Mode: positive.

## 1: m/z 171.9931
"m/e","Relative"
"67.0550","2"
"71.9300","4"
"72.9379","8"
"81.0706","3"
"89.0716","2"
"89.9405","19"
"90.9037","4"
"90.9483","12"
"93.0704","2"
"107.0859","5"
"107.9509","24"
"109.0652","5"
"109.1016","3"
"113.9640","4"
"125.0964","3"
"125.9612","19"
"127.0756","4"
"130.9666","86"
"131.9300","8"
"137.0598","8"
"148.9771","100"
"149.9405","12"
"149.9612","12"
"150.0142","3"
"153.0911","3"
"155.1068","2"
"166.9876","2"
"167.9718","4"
Likely inorganic or metal-containing ion. (p = 0.80). Retention 1.2 min.

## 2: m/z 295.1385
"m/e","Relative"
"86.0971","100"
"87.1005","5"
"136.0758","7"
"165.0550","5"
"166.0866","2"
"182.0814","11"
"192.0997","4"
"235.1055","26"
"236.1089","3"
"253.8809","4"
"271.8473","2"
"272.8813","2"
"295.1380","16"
Small ions: 136.0758 C8H10NO+, 86.0971 C5H12N+. Commonly read as 86.0971 (leucine or isoleucine immonium), though other structures fit. Retention 1.4 min.

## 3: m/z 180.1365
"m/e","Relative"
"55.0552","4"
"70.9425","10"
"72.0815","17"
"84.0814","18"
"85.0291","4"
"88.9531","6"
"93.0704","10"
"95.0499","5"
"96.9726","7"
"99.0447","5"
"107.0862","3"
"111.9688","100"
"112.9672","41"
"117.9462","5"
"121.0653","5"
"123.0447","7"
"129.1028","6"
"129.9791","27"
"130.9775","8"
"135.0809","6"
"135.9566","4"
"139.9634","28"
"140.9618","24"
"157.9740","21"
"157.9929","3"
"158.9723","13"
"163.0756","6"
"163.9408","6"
Small ions: 84.0814 C5H10N+. Commonly read as 84.0814 (lysine or pipecolate immonium), though other structures fit. Retention 1.4 min.

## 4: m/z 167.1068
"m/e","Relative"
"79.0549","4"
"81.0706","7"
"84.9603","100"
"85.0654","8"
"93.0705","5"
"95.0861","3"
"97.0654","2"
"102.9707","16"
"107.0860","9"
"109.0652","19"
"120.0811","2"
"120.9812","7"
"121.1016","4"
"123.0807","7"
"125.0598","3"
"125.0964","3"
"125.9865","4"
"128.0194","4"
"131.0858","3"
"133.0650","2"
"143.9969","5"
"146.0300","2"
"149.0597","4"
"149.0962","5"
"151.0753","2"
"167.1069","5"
Ion C10H15O2+, likely [M+H]+ of C10H14O2; structure open. Some main peaks are unassigned, so the spectrum may be mixed. Retention 1.2 min.

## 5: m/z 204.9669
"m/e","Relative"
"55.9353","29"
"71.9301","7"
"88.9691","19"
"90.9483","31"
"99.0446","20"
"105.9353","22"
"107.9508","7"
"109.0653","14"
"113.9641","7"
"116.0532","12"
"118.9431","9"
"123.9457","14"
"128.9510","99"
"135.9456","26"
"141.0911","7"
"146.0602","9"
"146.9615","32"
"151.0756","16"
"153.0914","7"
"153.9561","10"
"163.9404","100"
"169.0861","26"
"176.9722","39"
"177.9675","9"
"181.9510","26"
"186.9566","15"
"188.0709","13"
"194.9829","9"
Likely inorganic or metal-containing ion. (p = 0.80). Retention 1.3 min.

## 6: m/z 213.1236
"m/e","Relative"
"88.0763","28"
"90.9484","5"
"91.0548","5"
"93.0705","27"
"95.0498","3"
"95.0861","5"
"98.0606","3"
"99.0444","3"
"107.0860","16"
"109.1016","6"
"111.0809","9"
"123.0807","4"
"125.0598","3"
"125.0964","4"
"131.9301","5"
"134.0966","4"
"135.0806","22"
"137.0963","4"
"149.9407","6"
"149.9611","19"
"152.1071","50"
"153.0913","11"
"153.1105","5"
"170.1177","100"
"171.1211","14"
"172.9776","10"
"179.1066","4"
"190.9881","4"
Ion C10H17N2O3+, likely [M+H]+ of C10H16N2O3; structure open. (p = 0.76). Retention 1.4 min.
Peak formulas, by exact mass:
  170.1177: C9H16NO2+
  153.0913: C9H13O2+
  152.1071: C9H14NO+
  135.0806: C9H11O+
  134.0966: C9H12N+
  111.0809: C7H11O+
  109.1016: C8H13+
  107.0860: C8H11+
  95.0861: C7H11+
  93.0705: C7H9+
  91.0548: C7H7+
  88.0763: C4H10NO+

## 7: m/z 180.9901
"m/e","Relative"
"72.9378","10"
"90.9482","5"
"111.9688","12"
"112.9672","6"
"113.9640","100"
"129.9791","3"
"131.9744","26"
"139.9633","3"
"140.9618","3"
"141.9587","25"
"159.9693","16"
Likely inorganic or metal-containing ion. (p = 0.80). Retention 1.3 min.

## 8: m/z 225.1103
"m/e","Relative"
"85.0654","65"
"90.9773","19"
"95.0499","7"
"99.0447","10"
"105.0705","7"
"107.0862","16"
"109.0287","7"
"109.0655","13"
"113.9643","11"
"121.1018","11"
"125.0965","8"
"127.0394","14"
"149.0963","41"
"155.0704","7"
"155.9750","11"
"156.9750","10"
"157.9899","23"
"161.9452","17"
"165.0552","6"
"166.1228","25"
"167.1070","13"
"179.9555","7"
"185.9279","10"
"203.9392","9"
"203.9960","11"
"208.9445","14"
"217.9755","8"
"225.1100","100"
Ion C10H18NaO4+, likely [M+Na]+ of C10H18O4; structure open. A better scan would help confirm this. (p = 0.79). Retention 1.4 min.
Peak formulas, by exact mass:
  225.1100: C10H18NaO4+ (precursor)
  167.1070: C10H15O2+
  155.0704: C8H11O3+
  149.0963: C10H13O+
  127.0394: C6H7O3+
  125.0965: C8H13O+
  121.1018: C9H13+
  109.0655: C7H9O+
  109.0287: C6H5O2+
  107.0862: C8H11+
  105.0705: C8H9+
  99.0447: C5H7O2+
  95.0499: C6H7O+
  85.0654: C5H9O+

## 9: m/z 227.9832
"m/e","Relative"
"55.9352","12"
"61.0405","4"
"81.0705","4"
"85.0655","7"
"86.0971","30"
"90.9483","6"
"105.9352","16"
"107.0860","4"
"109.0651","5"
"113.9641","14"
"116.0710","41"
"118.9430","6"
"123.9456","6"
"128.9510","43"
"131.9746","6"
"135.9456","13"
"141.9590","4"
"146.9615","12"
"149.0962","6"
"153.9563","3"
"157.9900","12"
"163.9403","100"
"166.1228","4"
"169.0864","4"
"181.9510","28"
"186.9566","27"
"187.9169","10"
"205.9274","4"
Likely inorganic or metal-containing ion. (p = 0.80). Retention 1.3 min.

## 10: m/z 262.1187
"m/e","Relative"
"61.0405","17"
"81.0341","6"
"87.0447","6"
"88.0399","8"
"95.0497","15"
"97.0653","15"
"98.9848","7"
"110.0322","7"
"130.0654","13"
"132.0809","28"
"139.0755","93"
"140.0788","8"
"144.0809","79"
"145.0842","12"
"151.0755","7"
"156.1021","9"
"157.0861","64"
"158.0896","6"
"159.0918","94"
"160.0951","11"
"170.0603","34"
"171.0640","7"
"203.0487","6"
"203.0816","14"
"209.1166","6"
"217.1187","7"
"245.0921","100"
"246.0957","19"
[M+H]+ of C13H15N3O3; probably Trp-gly, NC(Cc1c[nH]c2ccccc12)C(=O)NCC(=O)O or a near isomer. (p = 0.82). Retention 1.3 min.
Peak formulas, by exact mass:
  245.0921: C13H13N2O3+
  203.0816: C11H11N2O2+
  170.0603: C11H8NO+
  159.0918: C10H11N2+
  157.0861: C8H13O3+
  151.0755: C9H11O2+
  144.0809: C10H10N+
  139.0755: C8H11O2+
  132.0809: C9H10N+
  130.0654: C9H8N+
  97.0653: C6H9O+
  95.0497: C6H7O+
  88.0399: C3H6NO2+
  87.0447: C4H7O2+
  81.0341: C5H5O+
Candidates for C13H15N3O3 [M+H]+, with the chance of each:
  Trp-gly, NC(Cc1c[nH]c2ccccc12)C(=O)NCC(=O)O 0.82
  not listed 0.18

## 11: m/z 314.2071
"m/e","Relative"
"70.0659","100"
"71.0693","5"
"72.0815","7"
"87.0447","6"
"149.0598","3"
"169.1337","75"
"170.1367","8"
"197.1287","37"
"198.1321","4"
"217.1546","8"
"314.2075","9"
[M+H]+ of C15H27N3O4; probably Pro-Val-Val, CC(C)C(NC(=O)C(NC(=O)C1CCCN1)C(C)C)C(=O)O or a near isomer. (p = 0.75). Retention 1.4 min.
Peak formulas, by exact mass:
  314.2075: C15H28N3O4+ (precursor)
  217.1546: C10H21N2O3+
  197.1287: C10H17N2O2+
  169.1337: C9H17N2O+
  87.0447: C4H7O2+
  72.0815: C4H10N+
  70.0659: C4H8N+
Candidates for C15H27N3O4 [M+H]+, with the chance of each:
  Pro-Val-Val, CC(C)C(NC(=O)C(NC(=O)C1CCCN1)C(C)C)C(=O)O 0.75
  not listed 0.25

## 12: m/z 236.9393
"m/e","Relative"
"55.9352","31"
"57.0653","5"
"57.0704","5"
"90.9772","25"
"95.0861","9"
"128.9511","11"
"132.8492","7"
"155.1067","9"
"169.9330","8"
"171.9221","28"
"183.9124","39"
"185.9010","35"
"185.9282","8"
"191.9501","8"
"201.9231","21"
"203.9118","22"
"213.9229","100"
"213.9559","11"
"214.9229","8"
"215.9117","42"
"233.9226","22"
Likely inorganic or metal-containing ion. (p = 0.80). Retention 1.3 min.

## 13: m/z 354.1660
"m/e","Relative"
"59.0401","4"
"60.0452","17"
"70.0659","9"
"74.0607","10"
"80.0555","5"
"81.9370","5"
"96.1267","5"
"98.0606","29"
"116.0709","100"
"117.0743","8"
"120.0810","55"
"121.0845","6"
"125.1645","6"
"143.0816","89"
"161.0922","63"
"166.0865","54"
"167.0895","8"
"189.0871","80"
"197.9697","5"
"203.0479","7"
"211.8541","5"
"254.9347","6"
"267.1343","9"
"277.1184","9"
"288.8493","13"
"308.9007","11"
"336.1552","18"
[M+H]+ of C16H23N3O6; probably Ser-Thr-Phe, CC(O)C(NC(=O)C(N)CO)C(=O)NC(Cc1ccccc1)C(=O)O or a near isomer. (p = 0.72). Retention 1.4 min.
Peak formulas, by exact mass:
  336.1552: C16H22N3O5+
  277.1184: C14H17N2O4+
  267.1343: C13H19N2O4+
  189.0871: C7H13N2O4+
  166.0865: C9H12NO2+
  161.0922: C6H13N2O3+
  143.0816: C6H11N2O2+
  120.0810: C8H10N+
  116.0709: C5H10NO2+
  98.0606: C5H8NO+
  74.0607: C3H8NO+
  70.0659: C4H8N+
  60.0452: C2H6NO+
Candidates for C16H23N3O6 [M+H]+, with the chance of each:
  Ser-Thr-Phe, CC(O)C(NC(=O)C(N)CO)C(=O)NC(Cc1ccccc1)C(=O)O 0.72
  not listed 0.28

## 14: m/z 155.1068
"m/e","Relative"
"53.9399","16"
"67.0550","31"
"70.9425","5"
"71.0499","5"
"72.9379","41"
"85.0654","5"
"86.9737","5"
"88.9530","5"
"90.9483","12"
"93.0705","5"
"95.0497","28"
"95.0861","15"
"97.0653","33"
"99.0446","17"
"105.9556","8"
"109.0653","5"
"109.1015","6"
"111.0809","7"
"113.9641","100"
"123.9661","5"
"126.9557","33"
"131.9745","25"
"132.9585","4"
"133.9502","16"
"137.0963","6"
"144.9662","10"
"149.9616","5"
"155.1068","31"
Ion C9H15O2+, likely [M+H]+ of C9H14O2; structure open. Some main peaks are unassigned, so the spectrum may be mixed. Retention 1.4 min.

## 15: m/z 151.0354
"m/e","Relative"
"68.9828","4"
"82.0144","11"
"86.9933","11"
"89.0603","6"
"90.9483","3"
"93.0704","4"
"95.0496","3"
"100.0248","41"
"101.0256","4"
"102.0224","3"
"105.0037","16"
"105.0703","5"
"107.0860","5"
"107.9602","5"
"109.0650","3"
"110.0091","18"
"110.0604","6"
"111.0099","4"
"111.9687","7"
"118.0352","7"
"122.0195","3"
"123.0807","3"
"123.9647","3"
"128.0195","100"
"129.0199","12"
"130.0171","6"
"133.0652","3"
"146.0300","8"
Probably not a sample metabolite as such: magnesium adduct ion, MgC5H7N2O2+. (p = 0.79). Retention 1.3 min.

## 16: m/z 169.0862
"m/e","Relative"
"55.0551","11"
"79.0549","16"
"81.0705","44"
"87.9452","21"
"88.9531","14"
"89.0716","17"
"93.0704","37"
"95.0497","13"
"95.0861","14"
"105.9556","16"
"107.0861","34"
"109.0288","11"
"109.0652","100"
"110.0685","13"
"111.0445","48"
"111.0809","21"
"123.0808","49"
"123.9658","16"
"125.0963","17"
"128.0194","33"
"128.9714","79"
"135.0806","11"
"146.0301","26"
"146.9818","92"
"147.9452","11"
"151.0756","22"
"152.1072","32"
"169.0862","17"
Ion C9H13O3+, likely [M+H]+ of C9H12O3; structure open. A better scan would help confirm this. (p = 0.85). Retention 1.4 min.
Peak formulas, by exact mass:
  169.0862: C9H13O3+ (precursor)
  151.0756: C9H11O2+
  125.0963: C8H13O+
  123.0808: C8H11O+
  111.0809: C7H11O+
  111.0445: C6H7O2+
  109.0652: C7H9O+
  109.0288: C6H5O2+
  107.0861: C8H11+
  95.0861: C7H11+
  95.0497: C6H7O+
  93.0704: C7H9+
  81.0705: C6H9+
  79.0549: C6H7+
  55.0551: C4H7+
Candidates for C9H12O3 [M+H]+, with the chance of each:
  3-methyl-2-(3-oxobutyl)-2H-furan-5-one, CC(=O)CCC1OC(=O)C=C1C 0.09
  CC(=O)CCC1=C(C)COC1=O (in silico) 0.04
  not listed 0.87

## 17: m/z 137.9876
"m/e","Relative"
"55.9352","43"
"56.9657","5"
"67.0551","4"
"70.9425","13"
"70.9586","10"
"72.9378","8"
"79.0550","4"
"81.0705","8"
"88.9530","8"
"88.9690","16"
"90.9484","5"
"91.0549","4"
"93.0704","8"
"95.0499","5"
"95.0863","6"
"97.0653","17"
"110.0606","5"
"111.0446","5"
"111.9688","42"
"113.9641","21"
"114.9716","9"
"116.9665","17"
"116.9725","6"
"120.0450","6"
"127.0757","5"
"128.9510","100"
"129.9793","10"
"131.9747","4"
Likely inorganic or metal-containing ion. (p = 0.80). Retention 1.3 min.

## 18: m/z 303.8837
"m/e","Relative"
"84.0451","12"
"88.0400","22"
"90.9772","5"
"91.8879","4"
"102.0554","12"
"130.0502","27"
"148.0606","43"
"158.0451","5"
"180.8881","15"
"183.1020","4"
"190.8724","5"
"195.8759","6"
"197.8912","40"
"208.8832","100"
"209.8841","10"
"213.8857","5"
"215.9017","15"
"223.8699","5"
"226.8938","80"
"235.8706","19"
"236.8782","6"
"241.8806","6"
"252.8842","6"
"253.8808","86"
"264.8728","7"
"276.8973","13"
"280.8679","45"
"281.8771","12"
Likely inorganic or metal-containing ion. (p = 0.80). Retention 1.4 min.

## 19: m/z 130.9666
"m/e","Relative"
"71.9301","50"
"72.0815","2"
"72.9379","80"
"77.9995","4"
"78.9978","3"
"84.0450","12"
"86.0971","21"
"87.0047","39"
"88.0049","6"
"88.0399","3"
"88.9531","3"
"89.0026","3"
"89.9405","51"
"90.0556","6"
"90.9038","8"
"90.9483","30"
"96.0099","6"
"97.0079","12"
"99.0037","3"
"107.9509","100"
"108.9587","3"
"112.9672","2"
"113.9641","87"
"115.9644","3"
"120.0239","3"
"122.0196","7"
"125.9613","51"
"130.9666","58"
Probably not a sample metabolite as such: iron adduct ion, FeC2H5NO2+. (p = 0.97). Retention 1.4 min.

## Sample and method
Species: Homo sapiens
Instrument: Q Exactive
Study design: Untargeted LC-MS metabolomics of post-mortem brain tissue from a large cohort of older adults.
Sample metadata: material: brain tissue
Dataset: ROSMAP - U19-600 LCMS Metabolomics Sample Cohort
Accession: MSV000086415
